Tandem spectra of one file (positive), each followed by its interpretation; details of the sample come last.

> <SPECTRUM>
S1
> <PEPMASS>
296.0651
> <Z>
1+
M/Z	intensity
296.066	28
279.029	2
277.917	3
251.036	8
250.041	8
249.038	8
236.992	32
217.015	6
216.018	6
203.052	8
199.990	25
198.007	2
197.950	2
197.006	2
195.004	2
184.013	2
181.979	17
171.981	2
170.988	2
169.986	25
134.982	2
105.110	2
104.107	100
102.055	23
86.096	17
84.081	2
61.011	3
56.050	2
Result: Likely Glycero-3-phosphocholine, C[N+](C)(C)CCOP(=O)([O-])OCC(O)CO (C8H20NO6P, [M+K]+). This scan alone may not settle the call. (p = 0.89). Retention time: 16 s.
Peak assignments: 296.066 C8H20KNO6P+ precursor; 236.992 C5H11KO6P+ from *CCOP(=O)([O-])OCC(O)CO; 216.018 C6H12KNO3P+; 104.107 C5H14NO+ choline; 102.055 C4H8NO2+; 86.096 C5H12N+
Possible structures for C8H20NO6P [M+K]+ (probability): Glycero-3-phosphocholine, C[N+](C)(C)CCOP(=O)([O-])OCC(O)CO: 89%; not listed: 11%

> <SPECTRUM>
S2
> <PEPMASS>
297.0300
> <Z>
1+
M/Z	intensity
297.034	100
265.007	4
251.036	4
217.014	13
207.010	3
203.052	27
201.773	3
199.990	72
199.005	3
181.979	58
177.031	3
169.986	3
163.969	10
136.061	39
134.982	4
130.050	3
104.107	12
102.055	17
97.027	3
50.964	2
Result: No confident formula. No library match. Retention time: 18 s.

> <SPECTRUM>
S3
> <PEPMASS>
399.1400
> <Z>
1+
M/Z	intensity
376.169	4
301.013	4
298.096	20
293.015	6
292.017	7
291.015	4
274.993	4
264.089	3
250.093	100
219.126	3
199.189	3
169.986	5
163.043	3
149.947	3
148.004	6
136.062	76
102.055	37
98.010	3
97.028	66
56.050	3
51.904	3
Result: Low-mass fragments fit 136.062 C5H6N5+, 102.055 C4H8NO2+, 97.028 C5H5O2+. Possible markers: 136.062 (protonated adenine). Ranked ion formulas (unconfirmed): C18H19N6O5+ 0.16. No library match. Retention time: 18 s.

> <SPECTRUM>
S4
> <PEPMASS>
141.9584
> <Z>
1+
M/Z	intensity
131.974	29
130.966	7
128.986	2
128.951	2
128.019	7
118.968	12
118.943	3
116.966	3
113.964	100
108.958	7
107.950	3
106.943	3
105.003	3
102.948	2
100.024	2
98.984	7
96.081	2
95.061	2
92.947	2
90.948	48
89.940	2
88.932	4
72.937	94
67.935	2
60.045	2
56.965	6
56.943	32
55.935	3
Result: Reads as inorganic or metal-containing ion. (p = 0.80). Retention time: 18 s.

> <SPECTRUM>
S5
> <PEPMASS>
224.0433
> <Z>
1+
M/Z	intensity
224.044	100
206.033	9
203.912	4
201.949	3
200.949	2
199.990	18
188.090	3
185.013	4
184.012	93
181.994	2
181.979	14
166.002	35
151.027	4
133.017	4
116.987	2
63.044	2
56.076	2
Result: Reads as metal adduct ion. (p = 0.54). Retention time: 18 s.

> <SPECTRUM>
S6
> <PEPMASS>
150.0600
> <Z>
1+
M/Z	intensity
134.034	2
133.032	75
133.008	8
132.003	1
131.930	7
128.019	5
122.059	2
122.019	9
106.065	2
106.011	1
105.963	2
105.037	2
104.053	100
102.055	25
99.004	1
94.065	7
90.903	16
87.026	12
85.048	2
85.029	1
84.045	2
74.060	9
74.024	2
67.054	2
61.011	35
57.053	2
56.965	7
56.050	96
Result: Ion C5H12NO2S+, likely [M+H]+ of C5H11NO2S; structure open. (p = 0.85). Retention time: 20 s.
Peak assignments: 133.032 C5H9O2S+; 104.053 C4H10NS+; 102.055 C4H8NO2+; 87.026 C4H7S+; 74.060 C3H8NO+; 61.011 C2H5S+; 56.050 C3H6N+
Possible structures for C5H11NO2S [M+H]+ (probability): Methionine, CSCCC(N)C(=O)O: 15%; not listed: 85%

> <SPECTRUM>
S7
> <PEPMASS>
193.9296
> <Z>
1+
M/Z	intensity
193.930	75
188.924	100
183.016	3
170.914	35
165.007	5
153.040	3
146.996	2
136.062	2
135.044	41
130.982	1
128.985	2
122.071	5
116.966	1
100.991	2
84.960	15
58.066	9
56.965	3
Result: Reads as inorganic or metal-containing ion. (p = 0.80). Retention time: 20 s.

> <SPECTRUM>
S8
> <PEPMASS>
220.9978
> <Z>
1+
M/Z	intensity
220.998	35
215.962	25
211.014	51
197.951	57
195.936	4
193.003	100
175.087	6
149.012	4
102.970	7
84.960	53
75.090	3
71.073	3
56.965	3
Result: Reads as calcium adduct ion (CaC6H5N4O3+). (p = 0.60). Retention time: 20 s.

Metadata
Organism: Mus musculus
Acquired on: Q Exactive
Preparation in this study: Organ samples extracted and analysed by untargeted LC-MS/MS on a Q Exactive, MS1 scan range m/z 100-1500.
Sex: female
Dataset: ABX 3D Mouse Plates 22-28
